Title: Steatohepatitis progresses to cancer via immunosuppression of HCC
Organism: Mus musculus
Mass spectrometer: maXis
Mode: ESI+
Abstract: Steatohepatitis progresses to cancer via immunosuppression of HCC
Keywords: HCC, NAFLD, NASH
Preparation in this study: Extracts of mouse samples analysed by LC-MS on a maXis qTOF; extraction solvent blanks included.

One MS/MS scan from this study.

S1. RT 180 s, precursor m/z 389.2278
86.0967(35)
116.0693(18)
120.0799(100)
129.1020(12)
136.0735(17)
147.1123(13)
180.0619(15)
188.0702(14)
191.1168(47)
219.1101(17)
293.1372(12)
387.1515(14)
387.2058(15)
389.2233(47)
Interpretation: Best ion formula, uncertain: C18H33N2O7+. The call may need more than this one scan. Confidence 0.66.
Assigned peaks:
86.0967 = C5H12N+
116.0693 = C5H10NO2+
120.0799 = C8H10N+
129.1020 = C6H13N2O+
136.0735 = C8H10NO+
147.1123 = C6H15N2O2+
188.0702 = C11H10NO2+
191.1168 = C11H15N2O+ (C7H18O6 lost)
293.1372 = C16H21O5+ (C2H12N2O2 lost)
389.2233 = precursor
